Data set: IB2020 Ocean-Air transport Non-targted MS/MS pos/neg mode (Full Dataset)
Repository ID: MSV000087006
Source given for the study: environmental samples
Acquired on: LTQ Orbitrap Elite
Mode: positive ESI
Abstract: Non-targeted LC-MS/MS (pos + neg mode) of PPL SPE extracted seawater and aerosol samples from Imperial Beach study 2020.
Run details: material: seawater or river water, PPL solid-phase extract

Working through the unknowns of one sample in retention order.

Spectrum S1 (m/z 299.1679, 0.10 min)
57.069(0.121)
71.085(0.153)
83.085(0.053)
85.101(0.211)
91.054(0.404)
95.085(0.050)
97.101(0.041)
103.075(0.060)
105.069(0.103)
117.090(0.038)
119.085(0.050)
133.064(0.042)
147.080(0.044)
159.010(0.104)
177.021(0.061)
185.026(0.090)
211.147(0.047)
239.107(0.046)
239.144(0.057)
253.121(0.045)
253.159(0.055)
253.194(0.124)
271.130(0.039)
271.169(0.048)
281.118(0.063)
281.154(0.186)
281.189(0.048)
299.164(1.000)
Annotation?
Low-mass fragments fit 119.085 C9H11+, 105.069 C8H9+, 103.075 C5H11O2+, 97.101 C7H13+, 95.085 C7H11+, 91.054 C7H7+, 85.101 C6H13+, 83.085 C6H11+, 71.085 C5H11+, 57.069 C4H9+.

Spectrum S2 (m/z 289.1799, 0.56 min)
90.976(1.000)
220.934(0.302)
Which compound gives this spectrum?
Ion formula probably C18H25O3+. Some main peaks are unassigned, so the spectrum may be mixed.

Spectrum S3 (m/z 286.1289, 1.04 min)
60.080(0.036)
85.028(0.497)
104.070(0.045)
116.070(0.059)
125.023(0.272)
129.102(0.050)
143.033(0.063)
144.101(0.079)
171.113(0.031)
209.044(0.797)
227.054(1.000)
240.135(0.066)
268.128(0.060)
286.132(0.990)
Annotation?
Neutral losses: C3H9N to 227.054. Ranked ion formulas (unconfirmed): C13H20NO6+, score 0.81. Under C13H20NO6+: assigned ions: 227.054 C10H11O6+, 209.044 C10H9O5+, 144.101 C7H14NO2+, 143.033 C6H7O4+, 125.023 C6H5O3+, 116.070 C5H10NO2+, 104.070 C4H10NO2+, 85.028 C4H5O2+. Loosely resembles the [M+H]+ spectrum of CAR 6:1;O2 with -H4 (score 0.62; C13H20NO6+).

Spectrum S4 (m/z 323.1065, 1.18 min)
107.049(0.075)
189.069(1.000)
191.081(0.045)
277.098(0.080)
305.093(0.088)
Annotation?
Ion formula probably C15H19N2O4S+.
Fragment ions: m/z 107.049 C7H7O+ | m/z 189.069 C7H13N2O2S+ | m/z 191.081 C10H11N2O2+ | m/z 277.098 C14H17N2O2S+ (loss of CH2O2)

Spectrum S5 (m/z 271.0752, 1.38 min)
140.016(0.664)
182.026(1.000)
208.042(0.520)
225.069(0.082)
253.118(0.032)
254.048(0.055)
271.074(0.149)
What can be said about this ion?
Likely 3-(Cystein-S-yl)paracetamol, CC(=O)Nc1ccc(O)c(SCC(N)C(=O)O)c1 (C11H14N2O4S, [M+H]+). Likely class: Carboxylic acids and derivatives.
Structure candidates for C11H14N2O4S [M+H]+, most likely first: 3-(Cystein-S-yl)paracetamol, CC(=O)Nc1ccc(O)c(SCC(N)C(=O)O)c1 (0.75) | none of these (0.25)
Fragment ions: m/z 140.016 C6H6NOS+ | m/z 182.026 C8H8NO2S+ (*Sc1cc(NC(C)=O)ccc1O) | m/z 208.042 C10H10NO2S+ (loss of CH5NO2) | m/z 225.069 C10H13N2O2S+ (loss of CH2O2) | m/z 254.048 C11H12NO4S+ (loss of NH3) | m/z 271.074 precursor

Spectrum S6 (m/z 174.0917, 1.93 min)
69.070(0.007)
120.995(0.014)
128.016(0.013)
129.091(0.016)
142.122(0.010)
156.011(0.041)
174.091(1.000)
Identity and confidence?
No confident match or formula.

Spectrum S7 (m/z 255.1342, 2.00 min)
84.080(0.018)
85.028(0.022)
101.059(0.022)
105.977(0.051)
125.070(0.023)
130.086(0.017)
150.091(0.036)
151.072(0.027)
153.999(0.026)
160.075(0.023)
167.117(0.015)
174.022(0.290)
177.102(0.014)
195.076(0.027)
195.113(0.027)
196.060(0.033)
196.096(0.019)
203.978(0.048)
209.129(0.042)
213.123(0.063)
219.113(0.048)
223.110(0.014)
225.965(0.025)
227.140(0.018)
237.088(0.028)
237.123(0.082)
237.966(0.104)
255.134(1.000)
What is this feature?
Ion formula probably C12H19N2O4+.

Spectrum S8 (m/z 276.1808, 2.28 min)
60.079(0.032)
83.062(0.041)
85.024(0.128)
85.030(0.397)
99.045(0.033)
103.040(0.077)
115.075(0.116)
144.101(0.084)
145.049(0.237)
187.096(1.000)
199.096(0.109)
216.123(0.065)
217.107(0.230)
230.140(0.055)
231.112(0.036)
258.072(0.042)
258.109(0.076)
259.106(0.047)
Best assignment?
Neutral losses: C3H9N to 217.107. Low-mass fragments fit 145.049 C6H9O4+, 144.101 C7H14NO2+, 115.075 C6H11O2+.

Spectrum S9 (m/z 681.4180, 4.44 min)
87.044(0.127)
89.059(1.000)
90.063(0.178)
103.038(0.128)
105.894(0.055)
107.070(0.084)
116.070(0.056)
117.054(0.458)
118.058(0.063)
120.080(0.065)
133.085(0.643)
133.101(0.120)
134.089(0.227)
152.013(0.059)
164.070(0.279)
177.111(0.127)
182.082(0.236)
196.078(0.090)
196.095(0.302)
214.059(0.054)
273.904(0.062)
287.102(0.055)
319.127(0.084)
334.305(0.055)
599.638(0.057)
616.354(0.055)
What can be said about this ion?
Tentatively HO-PEG15-OH, OCCOCCOCCOCCOCCOCCOCCOCCOCCOCCOCCOCCOCCOCCOCCO (C30H62O16, [M+H]+). What was isolated is the M+2 isotope of that ion.

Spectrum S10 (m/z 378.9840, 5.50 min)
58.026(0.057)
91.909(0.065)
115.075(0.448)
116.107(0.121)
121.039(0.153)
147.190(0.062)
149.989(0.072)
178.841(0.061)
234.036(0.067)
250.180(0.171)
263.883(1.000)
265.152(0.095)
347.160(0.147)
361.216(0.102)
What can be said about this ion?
Low-mass fragments fit 116.107 C6H14NO+, 115.075 C6H11O2+. Ranked ion formulas (unconfirmed): C16H13BrClN2O2+, score 0.10.

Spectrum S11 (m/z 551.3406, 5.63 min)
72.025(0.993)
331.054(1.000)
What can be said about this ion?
Composition C25H52NaO11+; not identified further. Another ion of the same compound would help confirm this.

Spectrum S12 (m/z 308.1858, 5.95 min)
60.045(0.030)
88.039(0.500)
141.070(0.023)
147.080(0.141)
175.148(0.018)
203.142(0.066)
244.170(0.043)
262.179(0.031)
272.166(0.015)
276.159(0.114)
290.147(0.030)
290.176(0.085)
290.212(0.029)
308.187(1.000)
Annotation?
Neutral losses: CH4O to 276.159. Ranked ion formulas (unconfirmed): C17H26NO4+, score 0.95. If right, neutral C17H25NO4, [M+H]+. Under C17H26NO4+: fragments: 276.159 C16H22NO3+, 262.179 C16H24NO2+, 203.142 C14H19O+, 147.080 C10H11O+, 141.070 C11H9+, 88.039 C3H6NO2+, 60.045 C2H6NO+. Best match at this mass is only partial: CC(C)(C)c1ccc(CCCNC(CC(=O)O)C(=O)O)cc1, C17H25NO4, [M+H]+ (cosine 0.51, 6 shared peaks).

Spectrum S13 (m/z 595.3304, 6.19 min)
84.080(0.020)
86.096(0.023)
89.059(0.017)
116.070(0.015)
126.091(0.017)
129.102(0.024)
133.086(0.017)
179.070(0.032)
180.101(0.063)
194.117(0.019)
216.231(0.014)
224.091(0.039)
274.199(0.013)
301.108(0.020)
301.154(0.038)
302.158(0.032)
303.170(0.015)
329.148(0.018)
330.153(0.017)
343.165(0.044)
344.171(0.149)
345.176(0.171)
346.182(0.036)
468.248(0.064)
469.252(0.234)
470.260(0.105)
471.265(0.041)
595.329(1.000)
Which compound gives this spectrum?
Low-mass fragments fit 133.086 C6H13O3+, 129.102 C6H13N2O+, 126.091 C7H12NO+, 116.070 C5H10NO2+, 89.059 C4H9O2+, 86.096 C5H12N+, 84.080 C5H10N+.

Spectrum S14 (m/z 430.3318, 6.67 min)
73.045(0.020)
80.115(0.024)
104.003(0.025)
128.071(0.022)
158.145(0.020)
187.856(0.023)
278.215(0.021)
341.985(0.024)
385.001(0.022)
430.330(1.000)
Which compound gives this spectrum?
Ion formula probably C27H44NO3+.

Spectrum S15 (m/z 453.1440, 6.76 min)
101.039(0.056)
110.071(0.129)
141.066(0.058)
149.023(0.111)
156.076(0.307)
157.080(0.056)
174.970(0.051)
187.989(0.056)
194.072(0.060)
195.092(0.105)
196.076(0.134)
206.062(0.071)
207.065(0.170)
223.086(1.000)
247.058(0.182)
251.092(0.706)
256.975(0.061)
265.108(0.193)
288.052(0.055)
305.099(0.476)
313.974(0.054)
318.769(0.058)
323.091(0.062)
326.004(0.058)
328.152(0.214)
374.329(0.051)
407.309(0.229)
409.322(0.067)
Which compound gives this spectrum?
Ion formula probably C22H22ClN6O3+.
Structure candidates for C22H21ClN6O3 [M+H]+, most likely first: CCCCc1nc(Cl)c(C(=O)O)n1Cc1ccc(-c2ccc(O)cc2-c2nn[nH]n2)cc1 (0.07) | CC(=O)CCc1nc(Cl)c(CO)n1Cc1ccc(-c2ccccc2-c2nn[nH]n2)c(O)c1 (in silico) (0.05) | CCCC(O)c1nc(Cl)c(C=O)n1Cc1ccc(-c2ccccc2-c2nn[nH]n2)cc1O (in silico) (0.04) | none of these (0.84)
Fragment ions: m/z 101.039 C8H5+ | m/z 110.071 C5H8N3+ | m/z 141.066 C6H9N2O2+ | m/z 149.023 C8H5O3+ | m/z 156.076 C6H10N3O2+ | m/z 194.072 C11H13ClN+ | m/z 195.092 C12H16Cl+ | m/z 196.076 C13H10NO+ | m/z 223.086 C14H11N2O+ | m/z 247.058 C8H12ClN4O3+ | m/z 251.092 C14H11N4O+ | m/z 288.052 C14H11ClN3O2+ | m/z 323.091 C20H11N4O+ | m/z 328.152 C17H20N4O3+•
